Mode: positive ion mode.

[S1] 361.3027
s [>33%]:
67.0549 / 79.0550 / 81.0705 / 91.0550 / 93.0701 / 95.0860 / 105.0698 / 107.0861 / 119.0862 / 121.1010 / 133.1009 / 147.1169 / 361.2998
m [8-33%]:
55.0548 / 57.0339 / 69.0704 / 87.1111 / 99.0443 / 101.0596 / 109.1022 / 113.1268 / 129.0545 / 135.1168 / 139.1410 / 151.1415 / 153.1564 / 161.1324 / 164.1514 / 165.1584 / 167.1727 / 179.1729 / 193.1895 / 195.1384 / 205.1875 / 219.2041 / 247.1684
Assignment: By mass alone: 147.1169 C11H15+, 135.1168 C10H15+, 119.0862 C9H11+, 109.1022 C8H13+, 107.0861 C8H11+, 105.0698 C8H9+, 99.0443 C5H7O2+, 95.0860 C7H11+, 93.0701 C7H9+, 91.0550 C7H7+, 81.0705 C6H9+, 79.0550 C6H7+, 69.0704 C5H9+, 67.0549 C5H7+, 57.0339 C3H5O+, 55.0548 C4H7+. Possible markers: 91.0550 (benzyl or tropylium). Formula: undetermined. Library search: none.

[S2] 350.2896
s [>33%]:
83.0858 [C6H11+] / 89.0597 / 199.1704 / 200.1730
m [8-33%]:
55.0547 [C4H7+] / 57.0704 [C4H9+] / 69.0703 [C5H9+] / 71.0859 [C5H11+] / 81.0704 [C6H9+] / 87.0447 [C4H7O2+] / 95.0857 [C7H11+] / 97.1020 [C7H13+] / 133.0860 / 195.1234 [C8H19O5+]
w [<8%]:
67.0549 [C5H7+] / 73.0287 / 84.0891 / 85.1015 [C6H13+] / 90.0633 / 93.0697 / 96.0890 / 107.0705 [C4H11O3+] / 109.1016 [C8H13+] / 121.1008 / 123.1170 / 130.0869 / 151.0966 / 177.1107 / 201.1744 / 295.2579 / 307.1347 / 309.1492
Assignment: C18H40NO5+; most likely C18H36O5 as [M+NH4]+. No structure assigned. Confidence 0.93.
Possible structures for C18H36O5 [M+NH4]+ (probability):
- 0.17 C=CCCCCCCCCOCCOCCOCCOCCO (in silico)
- 0.83 none of these

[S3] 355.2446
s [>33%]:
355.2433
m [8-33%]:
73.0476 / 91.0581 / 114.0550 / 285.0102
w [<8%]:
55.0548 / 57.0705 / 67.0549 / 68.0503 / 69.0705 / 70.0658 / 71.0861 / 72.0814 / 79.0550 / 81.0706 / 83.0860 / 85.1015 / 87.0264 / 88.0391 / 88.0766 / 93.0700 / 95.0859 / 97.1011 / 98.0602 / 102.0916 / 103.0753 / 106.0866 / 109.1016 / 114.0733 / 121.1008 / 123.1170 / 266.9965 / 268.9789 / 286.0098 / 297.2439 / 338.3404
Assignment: By mass alone: 123.1170 C9H15+, 114.0550 C5H8NO2+, 109.1016 C8H13+, 106.0866 C4H12NO2+, 102.0916 C5H12NO+, 98.0602 C5H8NO+, 97.1011 C7H13+, 95.0859 C7H11+, 93.0700 C7H9+, 88.0766 C4H10NO+, 88.0391 C3H6NO2+, 85.1015 C6H13+, 83.0860 C6H11+, 81.0706 C6H9+, 79.0550 C6H7+, 72.0814 C4H10N+, 71.0861 C5H11+, 70.0658 C4H8N+, 69.0705 C5H9+, 68.0503 C4H6N+, 67.0549 C5H7+, 57.0705 C4H9+, 55.0548 C4H7+. Possible markers: 70.0658 (proline immonium). Formula: undetermined. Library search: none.

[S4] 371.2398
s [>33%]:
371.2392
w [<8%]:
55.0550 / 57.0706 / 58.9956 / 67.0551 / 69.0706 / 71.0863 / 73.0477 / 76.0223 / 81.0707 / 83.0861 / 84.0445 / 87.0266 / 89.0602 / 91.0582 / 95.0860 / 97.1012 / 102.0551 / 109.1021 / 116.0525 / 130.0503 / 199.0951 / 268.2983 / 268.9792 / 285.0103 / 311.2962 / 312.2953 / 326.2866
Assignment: By mass alone: 130.0503 C5H8NO3+, 109.1021 C8H13+, 102.0551 C4H8NO2+, 97.1012 C7H13+, 95.0860 C7H11+, 89.0602 C4H9O2+, 84.0445 C4H6NO+, 83.0861 C6H11+, 81.0707 C6H9+, 71.0863 C5H11+, 69.0706 C5H9+, 67.0551 C5H7+, 57.0706 C4H9+, 55.0550 C4H7+. Possible markers: 89.0602 (polyethylene glycol unit), 84.0445 (glutamate or glutamine fragment). Formula: undetermined. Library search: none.

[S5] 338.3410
s [>33%]:
57.0705 [C4H9+] / 71.0860 [C5H11+] / 89.0597 / 298.3085
m [8-33%]:
59.0496 [C3H7O+] / 71.0499 [C4H7O+] / 133.0857 / 135.0808 / 145.0638 / 151.0957 / 163.0747 / 205.1207
w [<8%]:
55.0548 [C4H7+] / 69.0704 [C5H9+] / 83.0859 [C6H11+] / 85.1015 [C6H13+] / 95.0857 / 97.1021 [C7H13+] / 107.0705 / 107.0857 / 113.1332 / 209.1396 / 233.1169 / 256.2634 / 338.3386
Assignment: Tentative composition C22H44NO+. Confidence 0.81.

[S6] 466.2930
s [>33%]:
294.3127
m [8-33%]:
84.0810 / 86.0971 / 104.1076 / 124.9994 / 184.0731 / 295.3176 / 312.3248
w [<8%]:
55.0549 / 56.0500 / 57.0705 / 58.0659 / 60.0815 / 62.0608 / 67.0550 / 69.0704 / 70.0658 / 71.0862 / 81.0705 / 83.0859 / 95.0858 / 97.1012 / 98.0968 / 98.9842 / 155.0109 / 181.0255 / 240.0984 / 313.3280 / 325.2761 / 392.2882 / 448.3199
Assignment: Composition C22H45NO7P+; not identified further.

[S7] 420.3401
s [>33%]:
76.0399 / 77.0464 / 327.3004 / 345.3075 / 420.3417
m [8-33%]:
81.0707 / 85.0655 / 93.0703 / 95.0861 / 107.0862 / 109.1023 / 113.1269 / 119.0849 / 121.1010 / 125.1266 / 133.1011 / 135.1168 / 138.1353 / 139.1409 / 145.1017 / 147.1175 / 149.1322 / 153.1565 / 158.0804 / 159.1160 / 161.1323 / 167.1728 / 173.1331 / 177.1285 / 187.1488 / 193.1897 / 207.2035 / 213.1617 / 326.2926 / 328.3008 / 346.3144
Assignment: By mass alone: 173.1331 C13H17+, 147.1175 C11H15+, 145.1017 C11H13+, 135.1168 C10H15+, 107.0862 C8H11+, 95.0861 C7H11+, 93.0703 C7H9+, 85.0655 C5H9O+, 81.0707 C6H9+, 76.0399 C2H6NO2+. Formula: undetermined. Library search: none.

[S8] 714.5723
s [>33%]:
57.0705 [C4H9+] / 59.0497 [C3H7O+] / 71.0861 [C5H11+]
m [8-33%]:
117.0915 [C6H13O2+]
w [<8%]:
55.0547 / 57.0340 [C3H5O+] / 69.0704 [C5H9+] / 83.0858 / 97.1012 [C7H13+] / 101.0969 / 103.0754 / 113.1319 / 115.0754 / 184.0729
Assignment: C37H80NO11+; most likely C37H76O11 as [M+NH4]+. No structure assigned. Confidence 0.75.

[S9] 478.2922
s [>33%]:
81.0705 [C6H9+] / 86.0971 [C5H12N+] / 337.2736
m [8-33%]:
55.0549 [C4H7+] / 57.0706 [C4H9+] / 62.0604 [C2H8NO+] / 67.0549 [C5H7+] / 69.0704 [C5H9+] / 71.0739 / 71.0860 [C5H11+] / 83.0859 [C6H11+] / 93.0702 [C7H9+] / 95.0858 [C7H11+] / 97.1010 [C7H13+] / 98.9841 [H4O4P+] / 104.1076 [C5H14NO+] / 107.0861 [C8H11+] / 109.1017 [C8H13+] / 124.9994 [C2H6O4P+] / 163.0149 / 181.0252 / 184.0730 [C9H12O4+•] / 306.2816 / 419.2525
w [<8%]:
57.0338 [C3H5O+] / 79.0550 [C6H7+] / 85.1015 [C6H13+] / 119.0852 [C9H11+] / 121.1009 [C9H13+] / 123.1174 [C9H15+] / 133.1009 [C10H13+] / 155.0098 / 161.1322 [C12H17+] / 225.0426 / 299.0620 / 338.2797
Assignment: Tentative composition C23H45NO7P+. Confidence 0.77.

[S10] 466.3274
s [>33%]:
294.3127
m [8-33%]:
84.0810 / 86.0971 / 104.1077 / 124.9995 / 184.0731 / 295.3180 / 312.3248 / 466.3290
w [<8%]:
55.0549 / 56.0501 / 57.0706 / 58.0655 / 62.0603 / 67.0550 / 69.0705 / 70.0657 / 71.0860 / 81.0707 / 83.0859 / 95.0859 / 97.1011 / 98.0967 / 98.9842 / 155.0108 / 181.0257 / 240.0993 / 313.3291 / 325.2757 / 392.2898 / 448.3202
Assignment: Composition C23H49NO6P+; not identified further.

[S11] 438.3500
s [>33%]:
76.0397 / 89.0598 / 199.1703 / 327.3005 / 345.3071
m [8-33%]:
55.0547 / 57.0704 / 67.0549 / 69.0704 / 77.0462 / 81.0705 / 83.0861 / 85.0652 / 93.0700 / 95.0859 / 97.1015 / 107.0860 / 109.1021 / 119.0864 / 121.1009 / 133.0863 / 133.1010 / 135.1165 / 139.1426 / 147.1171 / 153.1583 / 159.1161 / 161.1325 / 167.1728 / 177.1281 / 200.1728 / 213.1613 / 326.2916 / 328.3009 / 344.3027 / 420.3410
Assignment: Precursor loses H2O to 420.3410. By mass alone: 147.1171 C11H15+, 133.0863 C6H13O3+, 119.0864 C9H11+, 109.1021 C8H13+, 107.0860 C8H11+, 97.1015 C7H13+, 95.0859 C7H11+, 93.0700 C7H9+, 89.0598 C4H9O2+, 85.0652 C5H9O+, 83.0861 C6H11+, 81.0705 C6H9+, 76.0397 C2H6NO2+, 69.0704 C5H9+, 67.0549 C5H7+, 57.0704 C4H9+, 55.0547 C4H7+. Possible markers: 133.0863 (polyethylene glycol unit), 89.0598 (polyethylene glycol unit). Formula: undetermined. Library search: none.

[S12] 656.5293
s [>33%]:
57.0705 [C4H9+] / 59.0496 [C3H7O+] / 71.0860 [C5H11+]
m [8-33%]:
117.0914 [C6H13O2+]
w [<8%]:
55.0549 / 57.0339 [C3H5O+] / 69.0704 [C5H9+] / 72.0892 / 83.0858 / 97.1011 [C7H13+] / 101.0957 / 113.1322 [C8H17+] / 184.0723
Assignment: C34H74NO10+; most likely C34H70O10 as [M+NH4]+. No structure assigned. Confidence 0.82.

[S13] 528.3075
s [>33%]:
86.0970 [C5H12N+] / 104.1076 [C5H14NO+] / 184.0732 [C5H15NO4P+] / 185.0800
m [8-33%]:
60.0814 [C3H10N+] / 62.0608 [C2H8NO+] / 67.0548 [C5H7+] / 81.0704 [C6H9+] / 91.0550 [C7H7+] / 93.0700 [C7H9+] / 124.9993 / 387.2919 [C25H39O3+]
w [<8%]:
55.0547 / 69.0703 / 71.0737 / 79.0549 [C6H7+] / 87.1005 / 95.0857 [C7H11+] / 98.9842 [H4O4P+] / 105.0698 [C8H9+] / 105.1100 / 107.0858 [C8H11+] / 109.1018 / 117.0695 / 119.0862 [C9H11+] / 121.1007 / 126.0061 / 131.0851 [C10H11+] / 133.1010 / 145.1018 / 186.0819 / 509.5266
Assignment: Tentative composition C27H47NO7P+. A better scan would help confirm this. Confidence 0.80.

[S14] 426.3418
s [>33%]:
57.0705 [C4H9+] / 71.0860 [C5H11+] / 89.0597 [C4H9O2+]
m [8-33%]:
59.0496 [C3H7O+] / 133.0858 [C6H13O3+]
w [<8%]:
55.0548 / 69.0704 / 72.0892 / 83.0858 / 85.0290 / 85.1015 / 97.1019 / 103.0753 / 113.1336 / 177.1126 / 239.1503 [C10H23O6+]
Assignment: [M+NH4]+ of C21H44O7; a weak lead is CCCCCCCCCOCCOCCOCCOCCOCCOCCO or something close to it. Likely class: Organooxygen compounds. Confidence 0.51.
Possible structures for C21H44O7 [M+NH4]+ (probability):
- 0.37 CCCCCCCCCOCCOCCOCCOCCOCCOCCO
- 0.04 CC(C)CCCCCCOCCOCCOCCOCCOCCOCCO (in silico)
- 0.59 none of these

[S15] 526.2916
s [>33%]:
104.1074 [C5H14NO+] / 184.0728 [C9H12O4+•]
m [8-33%]:
60.0814 [C3H10N+] / 86.0969 [C5H12N+] / 124.9991 / 185.0796
w [<8%]:
105.1110 / 126.0060
Assignment: Likely the lipid LPE 22:6 (C27H44NO7P, [M+H]+). A better scan would help confirm this. Confidence 0.76.

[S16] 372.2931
s [>33%]:
55.0547 [C4H7+] / 69.0703 [C5H9+] / 76.0219 [C2H6NS+] / 81.0704 [C6H9+] / 83.0858 [C6H11+] / 87.0264 [C4H7S+] / 95.0857 [C7H11+] / 97.1019 [C7H13+] / 268.2983 / 326.2844 / 372.2934 [precursor]
m [8-33%]:
57.0704 [C4H9+] / 58.9955 [C2H3S+] / 67.0548 [C5H7+] / 71.0859 [C5H11+] / 73.0475 / 85.0290 [C4H5O2+] / 85.1015 [C6H13+] / 86.9905 [C3H3OS+] / 88.0223 [C3H6NS+] / 88.0398 [C3H6NO2+] / 91.0580 [C4H11S+] / 101.0422 [C5H9S+] / 105.0004 [C3H5O2S+] / 109.1016 [C8H13+] / 111.1169 [C8H15+] / 116.0525 [C5H10NS+] / 123.1170 [C9H15+] / 269.3013 / 283.2467 [C18H35S+] / 312.2954 / 355.2647
w [<8%]:
84.0451 [C4H6NO+] / 99.0264 [C5H7S+] / 130.0504 / 327.2877
Assignment: C21H42NO2S+; most likely C21H41NO2S as [M+H]+. No structure assigned. Confidence 0.92.
Possible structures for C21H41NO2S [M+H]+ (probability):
- 0.20 CCCCCCCCCCCCCCCCCC1NC(C(=O)O)CS1 (in silico)
- 0.80 none of these

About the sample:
Species named by the depositors: Rattus norvegicus
Mass spectrometer: Thermo Q Exactive HF-X Orbitrap
Preparation in this study: Cells washed with PBS, quenched in methanol, extracted with methanol:water 4:1 by freeze-thaw, reconstituted in methanol:water 7:3. HSS T3 reversed-phase UPLC, Q Exactive HF-X, positive and negative ESI, full scan m/z 75-1000 with data-dependent MS2.
Sample: method: positive ion mode, reversed phase HSS T3; chromatography: Reversed phase; ACQUITY UPLC HSS T3 (100 x 2.1mm,1.8um); material: Rat H9C2 cell line
Data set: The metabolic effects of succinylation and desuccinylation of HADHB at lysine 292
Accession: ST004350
